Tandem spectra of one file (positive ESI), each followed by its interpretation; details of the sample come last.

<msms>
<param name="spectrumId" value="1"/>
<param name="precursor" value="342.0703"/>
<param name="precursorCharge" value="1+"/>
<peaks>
<pt mz="89.060" intensity="7"/>
<pt mz="103.039" intensity="5" ann="C4H7O3+"/>
<pt mz="117.055" intensity="41" ann="C5H9O3+"/>
<pt mz="131.070" intensity="6" ann="C6H11O3+"/>
<pt mz="133.086" intensity="7"/>
<pt mz="144.057" intensity="5"/>
<pt mz="158.073" intensity="100" ann="C11H10O+•"/>
<pt mz="159.081" intensity="76" ann="C11H11O+"/>
<pt mz="160.088" intensity="15" ann="C11H12O+•"/>
<pt mz="161.081" intensity="6"/>
<pt mz="198.975" intensity="16" ann="C8H8BrO+"/>
<pt mz="204.078" intensity="39" ann="C12H12O3+•"/>
<pt mz="214.970" intensity="11" ann="C8H8BrO2+"/>
<pt mz="236.991" intensity="12" ann="C11H10BrO+"/>
<pt mz="264.986" intensity="5" ann="C12H10BrO2+ (C3H11NO lost)"/>
<pt mz="282.997" intensity="79" ann="C12H12BrO3+ (C3H9N lost)"/>
<pt mz="289.107" intensity="4"/>
<pt mz="289.144" intensity="6"/>
<pt mz="307.118" intensity="9"/>
<pt mz="307.154" intensity="7"/>
<pt mz="325.129" intensity="11"/>
<pt mz="342.070" intensity="23" ann="C15H21BrNO3+ (precursor)"/>
</peaks>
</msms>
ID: Best ion formula, uncertain: C15H21BrNO3+. Confidence 0.65. RT 4.1 min.

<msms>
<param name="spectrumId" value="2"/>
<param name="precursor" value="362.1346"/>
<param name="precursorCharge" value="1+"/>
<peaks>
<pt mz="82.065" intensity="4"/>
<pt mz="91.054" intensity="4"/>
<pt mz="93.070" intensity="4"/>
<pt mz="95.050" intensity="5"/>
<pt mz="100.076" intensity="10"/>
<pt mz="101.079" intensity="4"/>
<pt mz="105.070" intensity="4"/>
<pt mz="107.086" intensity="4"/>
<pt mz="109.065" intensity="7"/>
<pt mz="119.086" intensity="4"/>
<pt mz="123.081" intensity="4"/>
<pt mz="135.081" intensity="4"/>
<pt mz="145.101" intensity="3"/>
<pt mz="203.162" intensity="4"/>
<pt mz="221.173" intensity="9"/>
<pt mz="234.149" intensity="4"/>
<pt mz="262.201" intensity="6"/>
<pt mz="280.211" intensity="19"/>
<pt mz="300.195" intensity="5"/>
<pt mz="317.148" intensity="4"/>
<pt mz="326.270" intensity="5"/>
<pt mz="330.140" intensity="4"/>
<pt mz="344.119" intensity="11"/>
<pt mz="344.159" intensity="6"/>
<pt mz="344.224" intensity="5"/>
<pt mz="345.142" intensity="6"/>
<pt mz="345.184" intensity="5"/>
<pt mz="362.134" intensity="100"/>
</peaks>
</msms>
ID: Small ions: 135.081 C9H11O+, 123.081 C8H11O+, 119.086 C9H11+, 109.065 C7H9O+, 107.086 C8H11+, 105.070 C8H9+, 100.076 C5H10NO+, 95.050 C6H7O+, 93.070 C7H9+, 91.054 C7H7+, 82.065 C5H8N+. Commonly read as 91.054 (benzyl or tropylium), though other structures fit. RT 4.1 min.

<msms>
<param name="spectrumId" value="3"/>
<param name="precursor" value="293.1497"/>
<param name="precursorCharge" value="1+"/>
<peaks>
<pt mz="110.060" intensity="6" ann="C6H8NO+"/>
<pt mz="112.076" intensity="7" ann="C6H10NO+"/>
<pt mz="124.076" intensity="13" ann="C7H10NO+"/>
<pt mz="136.076" intensity="6" ann="C8H10NO+"/>
<pt mz="138.092" intensity="11" ann="C8H12NO+"/>
<pt mz="152.071" intensity="16" ann="C8H10NO2+"/>
<pt mz="159.117" intensity="6" ann="C12H15+"/>
<pt mz="164.107" intensity="5" ann="C10H14NO+"/>
<pt mz="175.112" intensity="8" ann="C12H15O+"/>
<pt mz="178.123" intensity="5" ann="C11H16NO+"/>
<pt mz="188.107" intensity="6" ann="C12H14NO+"/>
<pt mz="202.123" intensity="33" ann="C13H16NO+ (C2H5NO3 lost)"/>
<pt mz="203.107" intensity="7" ann="C13H15O2+ (C2H6N2O2 lost)"/>
<pt mz="218.118" intensity="9" ann="C13H16NO2+ (C2H5NO2 lost)"/>
<pt mz="220.133" intensity="53" ann="C13H18NO2+ (C2H3NO2 lost)"/>
<pt mz="229.099" intensity="13"/>
<pt mz="230.118" intensity="12" ann="C14H16NO2+ (CH5NO2 lost)"/>
<pt mz="232.134" intensity="8" ann="C14H18NO2+ (CH3NO2 lost)"/>
<pt mz="247.144" intensity="11" ann="C14H19N2O2+ (CH2O2 lost)"/>
<pt mz="248.128" intensity="27" ann="C14H18NO3+ (CH3NO lost)"/>
<pt mz="257.127" intensity="6"/>
<pt mz="258.113" intensity="8" ann="C15H16NO3+ (H2O + NH3 lost)"/>
<pt mz="261.124" intensity="23" ann="C14H17N2O3+ (CH4O lost)"/>
<pt mz="264.123" intensity="48" ann="C14H18NO4+ (CH3N lost)"/>
<pt mz="275.103" intensity="5"/>
<pt mz="275.139" intensity="36" ann="C15H19N2O3+ (H2O lost)"/>
<pt mz="276.121" intensity="50"/>
<pt mz="293.149" intensity="100" ann="C15H21N2O4+ (precursor)"/>
</peaks>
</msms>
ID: Likely formula C15H20N2O4 ([M+H]+, ion C15H21N2O4+). Confidence 0.86. RT 4.1 min.

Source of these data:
Source given for the study: Ocean Environmental Samples
Mass spectrometer: Q Exactive
Method: Q Exactive
Data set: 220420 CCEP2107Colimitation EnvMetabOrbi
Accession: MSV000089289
